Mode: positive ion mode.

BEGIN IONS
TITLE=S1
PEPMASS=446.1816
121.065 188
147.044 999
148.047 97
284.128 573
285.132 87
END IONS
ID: [M+H]+ of C23H27NO8; a weak lead is O=C(C=Cc1ccc(OC2OC(CO)C(O)C(O)C2O)cc1)NCCc1ccc(O)cc1 or something close to it. Class: Organooxygen compounds. tR 3.6 min.
Candidates for C23H27NO8 [M+H]+, with the chance of each: O=C(C=Cc1ccc(O)cc1)NCCc1ccc(OC2OC(CO)C(O)C(O)C2O)cc1: 0.30; O=C(C=Cc1ccc(OC2OC(CO)C(O)C(O)C2O)cc1)NCCc1ccc(O)cc1: 0.30; not listed: 0.40
Peak assignments: 121.065 C8H9O+; 147.044 C9H7O2+; 284.128 C17H18NO3+

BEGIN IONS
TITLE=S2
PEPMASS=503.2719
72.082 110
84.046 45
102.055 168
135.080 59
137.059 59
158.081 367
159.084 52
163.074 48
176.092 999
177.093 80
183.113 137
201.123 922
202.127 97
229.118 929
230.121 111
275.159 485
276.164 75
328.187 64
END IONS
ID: Ion C22H39N4O9+, likely [M+H]+ of C22H38N4O9; structure open. A better scan would help confirm this. tR 3.5 min.
Candidates for C22H38N4O9 [M+H]+, with the chance of each: CC(C)CC(N)C(=O)NC(CCC(=O)O)C(=O)NC(CCC(=O)O)C(=O)NC(CC(C)C)C(=O)O: 0.27; not listed: 0.73
Peak assignments: 102.055 C4H8NO2+; 135.080 C9H11O+; 137.059 C8H9O2+; 158.081 C7H12NO3+; 176.092 C7H14NO4+; 183.113 C9H15N2O2+; 201.123 C9H17N2O3+; 229.118 C10H17N2O4+; 275.159 C12H23N2O5+; 328.187 C15H26N3O5+

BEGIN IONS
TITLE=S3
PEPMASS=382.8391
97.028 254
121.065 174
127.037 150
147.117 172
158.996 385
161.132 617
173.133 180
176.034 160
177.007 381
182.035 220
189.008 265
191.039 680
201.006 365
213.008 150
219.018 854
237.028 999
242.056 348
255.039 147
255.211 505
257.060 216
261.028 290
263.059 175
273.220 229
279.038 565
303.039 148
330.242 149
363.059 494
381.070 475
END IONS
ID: Low-mass fragments fit 173.133 C13H17+, 161.132 C12H17+, 147.117 C11H15+, 121.065 C8H9O+. tR 4.2 min.

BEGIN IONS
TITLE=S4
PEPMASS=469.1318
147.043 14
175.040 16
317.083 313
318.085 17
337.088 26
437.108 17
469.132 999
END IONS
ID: [M+Na]+ of C19H26O12; probably Gaultherin, COC(=O)c1ccccc1OC1OC(COC2OCC(O)C(O)C2O)C(O)C(O)C1O or a near isomer. tR 3.3 min.
Candidates for C19H26O12 [M+Na]+, with the chance of each: Gaultherin, COC(=O)c1ccccc1OC1OC(COC2OCC(O)C(O)C2O)C(O)C(O)C1O: 0.39; not listed: 0.61
Peak assignments: 147.043 C9H7O2+; 317.083 C11H18NaO9+; 337.088 C14H18NaO8+; 469.132 C19H26NaO12+ (precursor)

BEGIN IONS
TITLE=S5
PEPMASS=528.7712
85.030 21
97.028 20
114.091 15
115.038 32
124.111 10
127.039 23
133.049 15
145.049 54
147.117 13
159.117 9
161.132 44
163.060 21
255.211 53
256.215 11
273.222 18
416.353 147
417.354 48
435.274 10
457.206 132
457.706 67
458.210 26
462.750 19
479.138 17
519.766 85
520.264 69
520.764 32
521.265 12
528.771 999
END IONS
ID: Low-mass fragments fit 161.132 C12H17+, 159.117 C12H15+, 147.117 C11H15+, 127.039 C6H7O3+, 124.111 C8H14N+, 115.038 C5H7O3+, 97.028 C5H5O2+. tR 4.3 min.

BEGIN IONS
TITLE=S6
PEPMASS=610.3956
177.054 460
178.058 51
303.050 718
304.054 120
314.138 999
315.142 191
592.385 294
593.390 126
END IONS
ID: Ion C33H56NO9+, likely [M+H]+ of C33H55NO9; structure open. A better scan would help confirm this. tR 3.9 min.
Peak assignments: 177.054 C10H9O3+; 303.050 C15H11O7+; 314.138 C18H20NO4+; 592.385 C33H54NO8+

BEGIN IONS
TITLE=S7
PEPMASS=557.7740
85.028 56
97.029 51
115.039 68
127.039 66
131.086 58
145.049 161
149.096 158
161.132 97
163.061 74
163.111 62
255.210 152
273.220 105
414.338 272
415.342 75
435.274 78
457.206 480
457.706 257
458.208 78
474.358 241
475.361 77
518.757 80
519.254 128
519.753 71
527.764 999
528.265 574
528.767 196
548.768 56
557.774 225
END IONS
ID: Mass differences fit CH2O to 527.764. Low-mass fragments fit 161.132 C12H17+, 131.086 C10H11+, 127.039 C6H7O3+, 115.039 C5H7O3+, 97.029 C5H5O2+, 85.028 C4H5O2+. tR 4.3 min.

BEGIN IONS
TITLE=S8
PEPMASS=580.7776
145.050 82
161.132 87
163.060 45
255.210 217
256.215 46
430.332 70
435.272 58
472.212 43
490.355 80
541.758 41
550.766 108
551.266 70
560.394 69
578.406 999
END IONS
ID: Mass differences fit CH2O to 550.766. Low-mass fragments fit 161.132 C12H17+. tR 4.2 min.

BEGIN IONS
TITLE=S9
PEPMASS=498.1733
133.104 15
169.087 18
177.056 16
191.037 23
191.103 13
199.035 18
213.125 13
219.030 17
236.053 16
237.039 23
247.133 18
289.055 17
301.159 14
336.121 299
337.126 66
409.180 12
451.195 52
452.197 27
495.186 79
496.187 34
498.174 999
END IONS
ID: [M+Na]+ of C24H29NO9; a weak lead is N-feruloyl tyramine-4-O-glucoside, COc1cc(C=CC(=O)NCCc2ccc(OC3OC(CO)C(O)C(O)C3O)cc2)ccc1O or something close to it. Class: Organooxygen compounds. tR 3.7 min.
Candidates for C24H29NO9 [M+Na]+, with the chance of each: N-feruloyl tyramine-4-O-glucoside, COc1cc(C=CC(=O)NCCc2ccc(OC3OC(CO)C(O)C(O)C3O)cc2)ccc1O: 0.27; COc1cc(C=CC(=O)NCCc2ccc(O)cc2)ccc1OC1OC(CO)C(O)C(O)C1O: 0.05; COc1cc(CCNC(=O)C=Cc2ccc(OC3OC(CO)C(O)C(O)C3O)cc2)ccc1O: 0.04; not listed: 0.64
Peak assignments: 169.087 C9H13O3+; 199.035 C10H8NaO3+; 213.125 C13H18NaO+; 219.030 C11H7O5+; 236.053 C9H11NNaO5+; 237.039 C11H9O6+; 247.133 C15H19O3+; 289.055 C11H13O9+; 301.159 C22H21O+; 336.121 C18H19NNaO4+; 498.174 C24H29NNaO9+ (precursor)

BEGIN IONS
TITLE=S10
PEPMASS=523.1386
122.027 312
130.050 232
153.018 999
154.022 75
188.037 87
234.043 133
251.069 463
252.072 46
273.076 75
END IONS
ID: Low-mass fragments fit 130.050 C5H8NO3+. Tentative formulas, best first: C23H27N2O10S+ 0.30. tR 3.8 min.

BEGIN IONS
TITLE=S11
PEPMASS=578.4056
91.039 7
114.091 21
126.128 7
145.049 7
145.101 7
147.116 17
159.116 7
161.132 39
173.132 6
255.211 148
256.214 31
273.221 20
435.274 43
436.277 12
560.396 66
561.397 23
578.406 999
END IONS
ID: [M+H]+ of C33H55NO7; probably CC1CCC2(NC1)OC1CC3C4CCC5CC(OC6OC(CO)C(O)C(O)C6O)CCC5(C)C4CCC3(C)C1C2C or a near isomer. Class: Steroids and steroid derivatives. tR 4.3 min.
Candidates for C33H55NO7 [M+H]+, with the chance of each: CC1CCC2(NC1)OC1CC3C4CCC5CC(OC6OC(CO)C(O)C(O)C6O)CCC5(C)C4CCC3(C)C1C2C: 0.71; not listed: 0.29
Peak assignments: 91.039 C3H7O3+; 114.091 C6H12NO+; 126.128 C8H16N+; 145.049 C6H9O4+; 145.101 C11H13+; 147.116 C11H15+; 159.116 C12H15+; 161.132 C12H17+; 173.132 C13H17+; 255.211 C19H27+; 273.221 C19H29O+; 435.274 C25H39O6+; 560.396 C33H54NO6+; 578.406 C33H56NO7+ (precursor)

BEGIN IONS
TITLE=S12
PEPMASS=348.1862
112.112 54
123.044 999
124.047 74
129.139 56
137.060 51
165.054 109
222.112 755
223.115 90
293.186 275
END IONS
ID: Low-mass fragments fit 129.139 C7H17N2+, 123.044 C7H7O2+, 112.112 C7H14N+. tR 3.7 min.

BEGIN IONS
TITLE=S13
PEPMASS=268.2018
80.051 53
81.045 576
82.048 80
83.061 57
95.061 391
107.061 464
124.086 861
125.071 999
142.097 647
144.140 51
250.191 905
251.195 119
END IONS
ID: [M+H]+ of C14H25N3O2; best candidate, uncertain: CCCCCCCC(=O)NC(CO)Cc1cnc[nH]1. tR 3.9 min.
Candidates for C14H25N3O2 [M+H]+, with the chance of each: CCCCCCCC(=O)NC(CO)Cc1cnc[nH]1: 0.64; not listed: 0.36
Peak assignments: 81.045 C4H5N2+; 107.061 C6H7N2+; 124.086 C6H10N3+; 125.071 C6H9N2O+; 142.097 C6H12N3O+; 250.191 C14H24N3O+

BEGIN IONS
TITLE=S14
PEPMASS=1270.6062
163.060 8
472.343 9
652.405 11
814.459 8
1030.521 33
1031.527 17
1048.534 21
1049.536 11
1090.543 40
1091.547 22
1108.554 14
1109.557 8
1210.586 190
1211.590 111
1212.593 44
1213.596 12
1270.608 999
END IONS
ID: Ion C58H96NO29+, likely [M+H]+ of C58H95NO29; structure open. tR 4.0 min.
Candidates for C58H95NO29 [M+H]+, with the chance of each: Esculeoside A, CC(=O)OC1CC(COC2OC(CO)C(O)C(O)C2O)CNC12OC1CC3C4CCC5CC(OC6OC(CO)C(OC7OC(CO)C(O)C(OC8OCC(O)C(O)C8O)C7OC7OC(CO)C(O)C(O)C7O)C(O)C6O)CCC5(C)C4CCC3(C)C1C2C: 0.47; CC(=O)OC1C(OC2OC(CO)C(O)C(O)C2O)C(C)CNC12OC1CC3C4CCC5CC(OC6OC(CO)C(OC7OC(CO)C(O)C(OC8OCC(O)C(O)C8O)C7OC7OC(CO)C(O)C(O)C7O)C(O)C6O)CCC5(C)C4CCC3(C)C1C2C: 0.09; CC(=O)OC1CC(COC2OC(CO)C(O)C(O)C2O)CNC12OC1CC3C4CCC5CC(OC6OC(CO)C(OC7OC(CO)C(OC8OCC(O)C(O)C8O)C(O)C7OC7OC(CO)C(O)C(O)C7O)C(O)C6O)CCC5(C)C4CCC3(C)C1C2C: 0.09; CC(=O)OC1CC(COC2OC(CO)C(O)C(O)C2O)CNC12OC1CC3C4CCC5CC(OC6OC(CO)C(OC7OC(CO)C(O)C(O)C7OC7OC(CO)C(O)C(OC8OCC(O)C(O)C8O)C7O)C(O)C6O)CCC5(C)C4CCC3(C)C1C2C: 0.06; not listed: 0.29
Peak assignments: 163.060 C6H11O5+; 472.343 C29H46NO4+; 1031.527 C47H83O24+; 1049.536 C47H85O25+; 1090.543 C52H84NO23+; 1091.547 C49H87O26+; 1108.554 C52H86NO24+; 1210.586 C56H92NO27+; 1211.590 C56H93NO27+•; 1270.608 C58H96NO29+ (precursor)

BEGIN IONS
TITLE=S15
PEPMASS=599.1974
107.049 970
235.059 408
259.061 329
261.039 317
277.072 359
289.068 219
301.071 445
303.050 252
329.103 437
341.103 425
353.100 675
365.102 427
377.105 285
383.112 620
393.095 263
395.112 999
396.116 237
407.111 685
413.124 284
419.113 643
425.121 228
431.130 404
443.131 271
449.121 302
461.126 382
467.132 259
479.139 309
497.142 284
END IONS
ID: The ion is C27H35O15+. tR 3.8 min.
Peak assignments: 107.049 C7H7O+; 235.059 C12H11O5+; 259.061 C14H11O5+; 261.039 C13H9O6+; 301.071 C16H13O6+; 303.050 C15H11O7+; 329.103 C18H17O6+; 341.103 C19H17O6+; 419.113 C24H19O7+; 449.121 C25H21O8+; 461.126 C19H25O13+; 467.132 C25H23O9+; 479.139 C19H27O14+; 497.142 C26H25O10+

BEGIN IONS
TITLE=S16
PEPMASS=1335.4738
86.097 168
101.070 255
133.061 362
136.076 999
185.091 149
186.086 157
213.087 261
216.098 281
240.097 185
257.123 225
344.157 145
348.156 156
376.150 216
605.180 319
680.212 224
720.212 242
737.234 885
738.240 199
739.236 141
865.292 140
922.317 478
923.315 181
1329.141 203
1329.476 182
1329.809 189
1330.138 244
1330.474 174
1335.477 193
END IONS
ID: Low-mass fragments fit 136.076 C8H10NO+, 101.070 C4H9N2O+, 86.097 C5H12N+. tR 3.4 min.

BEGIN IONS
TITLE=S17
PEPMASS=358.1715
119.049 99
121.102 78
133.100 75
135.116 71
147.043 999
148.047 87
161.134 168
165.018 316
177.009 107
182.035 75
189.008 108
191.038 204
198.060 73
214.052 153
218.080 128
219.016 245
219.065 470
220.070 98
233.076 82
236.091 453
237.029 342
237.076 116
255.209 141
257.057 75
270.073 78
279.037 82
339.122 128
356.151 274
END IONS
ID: Low-mass fragments fit 135.116 C10H15+, 133.100 C10H13+. tR 4.3 min.

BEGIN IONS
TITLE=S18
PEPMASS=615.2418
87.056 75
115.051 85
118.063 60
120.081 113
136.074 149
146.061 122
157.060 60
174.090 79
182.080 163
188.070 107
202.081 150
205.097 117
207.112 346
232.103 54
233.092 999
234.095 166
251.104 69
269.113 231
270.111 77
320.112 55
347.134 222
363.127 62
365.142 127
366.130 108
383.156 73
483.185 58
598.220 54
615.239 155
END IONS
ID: Low-mass fragments fit 157.060 C6H9N2O3+, 120.081 C8H10N+, 87.056 C3H7N2O+. tR 3.5 min.

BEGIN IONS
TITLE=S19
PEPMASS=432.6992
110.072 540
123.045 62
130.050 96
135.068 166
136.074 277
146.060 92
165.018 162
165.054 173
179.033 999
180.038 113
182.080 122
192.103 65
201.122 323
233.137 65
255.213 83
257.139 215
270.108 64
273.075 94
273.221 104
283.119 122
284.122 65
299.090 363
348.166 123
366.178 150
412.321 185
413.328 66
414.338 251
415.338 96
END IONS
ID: Low-mass fragments fit 130.050 C5H8NO3+, 123.045 C7H7O2+. tR 4.0 min.

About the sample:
Source given for the study: food metagenome
Instrument: maXis
Food category: food_source_plant
Method: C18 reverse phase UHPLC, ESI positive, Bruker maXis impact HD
Material: Tomatoes_green_raw
Extract: ethanol-water (19:1)
Setting: solid material, frozen
Study: GFOP - Food - Beverage - Data set 1
